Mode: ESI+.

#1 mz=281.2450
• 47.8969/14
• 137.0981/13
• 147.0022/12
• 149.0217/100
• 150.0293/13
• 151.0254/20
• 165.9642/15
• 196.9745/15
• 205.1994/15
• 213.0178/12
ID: Tentative composition C18H33O2+. A better scan would help confirm this. Some main peaks are unassigned, so the spectrum may be mixed. Retention time: 1115 s.

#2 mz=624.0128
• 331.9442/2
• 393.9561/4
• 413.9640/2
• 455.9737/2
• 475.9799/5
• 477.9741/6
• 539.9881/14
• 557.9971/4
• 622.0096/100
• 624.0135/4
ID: Reads as inorganic or metal-containing ion. Estimated probability 0.80. Retention time: 1140 s.

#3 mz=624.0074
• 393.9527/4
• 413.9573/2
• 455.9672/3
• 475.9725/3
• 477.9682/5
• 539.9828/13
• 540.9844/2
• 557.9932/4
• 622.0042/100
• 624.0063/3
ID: Reads as inorganic or metal-containing ion. Estimated probability 0.80. Retention time: 1202 s.

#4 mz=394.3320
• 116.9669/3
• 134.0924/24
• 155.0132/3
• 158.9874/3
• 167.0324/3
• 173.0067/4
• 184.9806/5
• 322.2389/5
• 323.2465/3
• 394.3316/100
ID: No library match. Formula candidates: C24H44NO3+ (score 0.20, explains 33%). Retention time: 1141 s.

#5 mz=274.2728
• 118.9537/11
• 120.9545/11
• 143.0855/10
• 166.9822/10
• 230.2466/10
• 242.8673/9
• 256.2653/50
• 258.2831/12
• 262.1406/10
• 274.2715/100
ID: Tentative composition C16H36NO2+. Retention time: 1078 s.

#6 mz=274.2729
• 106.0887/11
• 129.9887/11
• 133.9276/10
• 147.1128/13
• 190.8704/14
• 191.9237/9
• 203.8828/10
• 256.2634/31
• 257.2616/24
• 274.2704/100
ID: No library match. No confident formula. Neutral losses: H2O to 256.2634. Retention time: 839 s.

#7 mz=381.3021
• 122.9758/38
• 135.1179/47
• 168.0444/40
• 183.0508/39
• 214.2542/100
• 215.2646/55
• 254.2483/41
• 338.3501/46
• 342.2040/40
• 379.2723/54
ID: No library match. No confident formula. Retention time: 889 s.

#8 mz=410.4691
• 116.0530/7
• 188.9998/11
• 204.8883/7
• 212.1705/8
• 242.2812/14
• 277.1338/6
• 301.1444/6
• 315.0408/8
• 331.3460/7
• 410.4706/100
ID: Tentative composition C28H60N+. A better scan would help confirm this. Retention time: 902 s.

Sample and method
MS platform: maXis
Sample metadata: method: aqueous extract, maXis; run type: blank
Study: Human dataset
